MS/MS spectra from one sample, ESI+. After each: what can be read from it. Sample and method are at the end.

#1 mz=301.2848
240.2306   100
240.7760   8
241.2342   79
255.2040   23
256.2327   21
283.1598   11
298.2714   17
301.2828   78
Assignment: Tentative composition C17H37N2O2+. Eluted at 283 s.

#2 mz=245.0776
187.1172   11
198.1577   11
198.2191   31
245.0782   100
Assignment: Tentative composition C12H14NaO4+. This ion alone may not settle the call. Eluted at 284 s.

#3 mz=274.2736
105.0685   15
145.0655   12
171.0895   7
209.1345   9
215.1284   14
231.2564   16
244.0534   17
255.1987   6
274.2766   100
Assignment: Ion formula C16H36NO2+; adduct and structure open. A better scan would help confirm this. Eluted at 284 s.

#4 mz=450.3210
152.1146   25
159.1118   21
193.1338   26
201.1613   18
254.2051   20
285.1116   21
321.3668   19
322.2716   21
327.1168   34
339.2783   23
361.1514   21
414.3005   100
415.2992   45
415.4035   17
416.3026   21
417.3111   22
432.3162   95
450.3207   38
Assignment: Ion formula C26H44NO5+; adduct and structure open. Eluted at 285 s.

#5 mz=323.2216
98.1074   4
121.1044   7
157.0994   6 (C12H13+ (loss of C7H18O4))
173.1306   50 (C13H17+ (loss of C6H14O4))
174.1345   6
237.1454   5
241.1917   5
242.2134   4
243.2040   5
259.2035   58 (C18H27O+ (loss of CH2O2 + H2O))
260.2068   15
277.2163   15 (C18H29O2+ (loss of CH2O2))
278.2208   5
287.1987   15 (C19H27O2+ (loss of 2 H2O))
301.0266   4
305.2085   23 (C19H29O3+ (loss of H2O))
321.2442   5
323.2198   100 (C19H31O4+ precursor)
Assignment: C19H31O4+; most likely C19H30O4 as [M+H]+. No structure assigned. Estimated probability 0.73. Eluted at 288 s.

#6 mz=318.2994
133.1018   5 (C10H13+ (loss of C8H27NO3))
154.1007   3
157.1027   3
159.1193   3
191.1414   2
193.1218   3
212.2354   39 (C14H30N+ (loss of C4H10O3))
213.2406   3
214.2385   3
229.0515   2
255.2106   7
256.2626   2 (C16H34NO+ (loss of C2H6O2))
271.2024   2
273.2232   5
289.2147   3
301.2171   3
302.2180   3
318.2993   100 (C18H40NO3+ precursor)
Assignment: Tentative composition C18H40NO3+. Estimated probability 0.71. Eluted at 288 s.

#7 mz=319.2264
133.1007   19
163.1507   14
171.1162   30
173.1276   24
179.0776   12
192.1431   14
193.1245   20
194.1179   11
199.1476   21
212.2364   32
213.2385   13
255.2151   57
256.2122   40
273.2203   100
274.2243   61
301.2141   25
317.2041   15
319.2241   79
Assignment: Ion formula C20H31O3+; adduct and structure open. Some main peaks are unassigned, so the spectrum may be mixed. Eluted at 289 s.

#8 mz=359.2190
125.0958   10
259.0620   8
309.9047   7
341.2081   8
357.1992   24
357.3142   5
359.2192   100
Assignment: Ion formula C20H32NaO4+; adduct and structure open. This ion alone may not settle the call. Eluted at 289 s.

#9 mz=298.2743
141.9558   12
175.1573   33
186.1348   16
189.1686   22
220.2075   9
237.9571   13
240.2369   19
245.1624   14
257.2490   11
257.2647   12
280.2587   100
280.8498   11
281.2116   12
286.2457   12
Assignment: Tentative composition C18H36NO2+. Some main peaks are unassigned, so the spectrum may be mixed. Eluted at 292 s.

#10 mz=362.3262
212.2359   47 (C14H30N+ (loss of C6H14O4))
213.2390   9
362.3261   100 (C20H44NO4+ precursor)
Assignment: [M+H]+ of C20H43NO4; a weak lead is 2-[2-[2-[2-(dodecylamino)ethoxy]ethoxy]ethoxy]ethanol, CCCCCCCCCCCCNCCOCCOCCOCCO or something close to it. A better scan would help confirm this. Estimated probability 0.66. Eluted at 293 s.
Candidates for C20H43NO4 [M+H]+, with the chance of each: 0.66 2-[2-[2-[2-(dodecylamino)ethoxy]ethoxy]ethoxy]ethanol, CCCCCCCCCCCCNCCOCCOCCOCCO; 0.34 something else

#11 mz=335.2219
125.0933   17
131.0811   17
155.0838   16 (C12H11+ (loss of C8H20O4))
169.1010   29 (C13H13+ (loss of C7H18O4))
177.1586   25
183.1106   17
185.1329   58 (C14H17+ (loss of C6H14O4))
197.1347   17
211.1454   27
229.1318   16
243.2133   22 (C18H27+ (loss of C2H4O4))
253.1946   28 (C19H25+ (loss of CH6O4))
271.2034   86 (C19H27O+ (loss of CH2O2 + H2O))
273.2201   19 (C19H29O+ (loss of CH2O3))
289.2204   53
317.2110   83 (C20H29O3+ (loss of H2O))
318.2673   16
335.2190   100 (C20H31O4+ precursor)
Assignment: C20H31O4+; most likely C20H30O4 as [M+H]+. No structure assigned. Estimated probability 0.82. Eluted at 293 s.

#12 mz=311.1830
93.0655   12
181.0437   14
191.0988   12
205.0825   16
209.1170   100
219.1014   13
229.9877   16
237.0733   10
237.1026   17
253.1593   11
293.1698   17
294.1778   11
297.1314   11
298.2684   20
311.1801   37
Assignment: Tentative composition C17H27O5+. The call may need more than this one scan. Eluted at 295 s.

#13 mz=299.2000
96.0861   2
131.0839   2 (C10H11+ (loss of C10H16O2))
145.1009   17 (C11H13+ (loss of C9H14O2))
146.1052   2
147.1153   2 (C11H15+ (loss of C9H12O2))
157.0988   3
169.1012   2 (C13H13+ (loss of C7H14O2))
171.1184   2 (C13H15+ (loss of C7H12O2))
183.1132   2
185.1312   3 (C14H17+ (loss of C6H10O2))
209.1268   3
211.1349   2
244.1507   2
257.2474   3
279.2315   2
283.1701   3 (C19H23O2+ (loss of CH4))
284.1797   4
299.1984   100 (C20H27O2+ precursor)
Assignment: Tentative composition C20H27O2+. Estimated probability 0.88. Eluted at 296 s.
Candidates, with the chance of each: 0.19 CC(C)(O)c1ccc2c(c1)CCC1C(C)(C(=O)O)CCCC21C as [M+H-H2O]+; 0.10 C=C(C)c1ccc2c(c1)CCC1C(C)(C(=O)O)CCCC21C as [M+H]+; 0.03 CC#CC12CCC(=O)C=C1C1(C)CCC(=O)C(C)(C)C1CC2 as [M+H]+; 0.68 something else

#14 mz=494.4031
110.0341   1
175.1120   2 (C12H15O+)
212.2349   29 (C14H30N+)
213.2313   3
223.1548   1 (C10H23O5+)
239.0808   1
255.2625   2
256.2696   2
273.2614   1
305.1575   1
329.1536   1
478.3589   1
486.9129   1
494.4044   100 (C26H56NO7+ precursor)
Assignment: C26H56NO7+; most likely C26H55NO7 as [M+H]+. No structure assigned. A better scan would help confirm this. Estimated probability 0.74. Eluted at 297 s.

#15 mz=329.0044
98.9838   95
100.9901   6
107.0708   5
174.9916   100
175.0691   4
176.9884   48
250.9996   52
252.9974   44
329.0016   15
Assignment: Tentative formulas, best first: C6H11N4O8P2+, score 0.08. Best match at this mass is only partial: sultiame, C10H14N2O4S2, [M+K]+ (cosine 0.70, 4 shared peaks). Eluted at 298 s.

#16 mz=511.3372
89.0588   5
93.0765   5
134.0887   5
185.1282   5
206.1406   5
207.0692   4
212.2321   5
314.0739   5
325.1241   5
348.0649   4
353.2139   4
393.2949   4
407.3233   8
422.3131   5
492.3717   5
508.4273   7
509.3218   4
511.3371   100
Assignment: Tentative composition C30H48NaO5+. This ion alone may not settle the call. Eluted at 300 s.

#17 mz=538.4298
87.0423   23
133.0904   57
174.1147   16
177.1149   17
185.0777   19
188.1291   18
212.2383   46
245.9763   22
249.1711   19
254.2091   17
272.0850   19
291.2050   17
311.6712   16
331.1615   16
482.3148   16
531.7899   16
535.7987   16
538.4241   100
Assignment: Tentative composition C28H60NO8+. A better scan would help confirm this. Some main peaks are unassigned, so the spectrum may be mixed. Eluted at 300 s.

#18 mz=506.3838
107.0842   21 (C8H11+)
119.0755   18
133.0860   42
183.1818   18
189.1595   13
213.1615   21 (C16H21+)
247.1552   17 (C12H23O5+)
254.2466   14 (C16H32NO+)
304.2430   16
337.2570   14
400.2284   13
407.3367   23
417.3142   12 (C30H41O+ (loss of H11NO4))
453.3337   100 (C30H45O3+ (loss of 2 H2O + NH3))
454.3399   30
471.3049   13
476.4200   14
497.8412   16
Assignment: Tentative composition C30H52NO5+. Estimated probability 0.59. Eluted at 301 s.

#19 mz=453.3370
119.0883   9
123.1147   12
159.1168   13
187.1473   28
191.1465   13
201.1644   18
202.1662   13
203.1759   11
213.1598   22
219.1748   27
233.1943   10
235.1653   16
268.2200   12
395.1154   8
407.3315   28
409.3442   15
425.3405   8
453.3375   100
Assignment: Tentative composition C30H45O3+. Eluted at 301 s.

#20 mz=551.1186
149.0230   46 (C8H5O3+)
193.0488   100 (C10H9O4+)
194.0539   5
297.0373   5 (C16H9O6+)
341.0656   11 (C18H13O7+)
350.9957   4
359.0758   6 (C18H15O8+ (loss of C10H8O4))
385.0919   39 (C20H17O8+ (loss of C8H6O4))
386.0905   14
429.2576   4
511.3471   5
533.1130   15 (C28H21O11+ (loss of H2O))
534.0999   9
551.1188   5 (C28H23O12+ precursor)
Assignment: C28H23O12+; most likely C28H22O12 as [M+H]+. No structure assigned. Estimated probability 0.73. Eluted at 302 s.
Candidates for C28H22O12 [M+H]+, with the chance of each: 0.43 O=C(O)c1ccc(C(=O)OCCOC(=O)c2ccc(C(=O)OCCOC(=O)c3ccc(C(=O)O)cc3)cc2)cc1; 0.57 something else

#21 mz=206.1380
98.0956   4 (C6H12N+ (loss of C3H8O4))
102.0590   7
103.0757   7 (C5H11O2+ (*C(O)C(C)(C)CO))
170.1178   5 (C9H16NO2+ (loss of 2 H2O))
187.1519   2
188.1269   21 (C9H18NO3+ (loss of H2O))
206.1388   100 (C9H20NO4+ precursor)
Assignment: Likely Dexpanthenol, CC(C)(CO)C(O)C(=O)NCCCO (C9H19NO4, [M+H]+). Estimated probability 0.89. Eluted at 303 s.
Candidates for C9H19NO4 [M+H]+, with the chance of each: 0.89 Dexpanthenol, CC(C)(CO)C(O)C(=O)NCCCO; 0.11 something else

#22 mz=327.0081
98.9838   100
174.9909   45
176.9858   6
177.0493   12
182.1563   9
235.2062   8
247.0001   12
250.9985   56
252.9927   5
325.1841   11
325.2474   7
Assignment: Tentative composition C9H19Cl3O4P+. Estimated probability 0.80. Eluted at 303 s.
Candidates for C9H18Cl3O4P [M+H]+, with the chance of each: 0.37 Tris(2-chloropropyl) phosphate, CC(Cl)COP(=O)(OCC(C)Cl)OCC(C)Cl; 0.17 Tris(1-chloro-2-propyl)phosphate, CC(CCl)OP(=O)(OC(C)CCl)OC(C)CCl; 0.06 bis(1-chloropropan-2-yl) 2-chloropropyl phosphate, CC(Cl)COP(=O)(OC(C)CCl)OC(C)CCl; 0.04 1-chloropropan-2-yl bis(2-chloropropyl) phosphate, CC(Cl)COP(=O)(OCC(C)Cl)OC(C)CCl; 0.04 Tris(3-chloropropyl) phosphate, O=P(OCCCCl)(OCCCCl)OCCCCl; 0.32 something else

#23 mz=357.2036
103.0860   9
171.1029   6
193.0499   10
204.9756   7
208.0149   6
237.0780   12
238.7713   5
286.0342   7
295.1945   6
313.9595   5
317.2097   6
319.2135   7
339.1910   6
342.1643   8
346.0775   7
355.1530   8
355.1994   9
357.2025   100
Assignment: Tentative composition C20H30NaO4+. A better scan would help confirm this. Eluted at 303 s.

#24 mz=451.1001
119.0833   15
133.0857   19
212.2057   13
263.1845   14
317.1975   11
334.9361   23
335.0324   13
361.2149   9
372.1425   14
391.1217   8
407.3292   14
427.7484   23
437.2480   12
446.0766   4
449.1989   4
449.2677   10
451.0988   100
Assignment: Ion formula C22H20NaO9+; adduct and structure open. This ion alone may not settle the call. Eluted at 305 s.

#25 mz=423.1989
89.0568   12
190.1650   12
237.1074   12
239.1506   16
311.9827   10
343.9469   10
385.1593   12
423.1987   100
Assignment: Ion formula C20H32NaO8+; adduct and structure open. This ion alone may not settle the call. Eluted at 306 s.

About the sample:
Organism: Homo sapiens
Mass spectrometer: maXis
Preparation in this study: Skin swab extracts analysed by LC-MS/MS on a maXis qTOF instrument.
Material: skin swab extract
Title: skin swabs
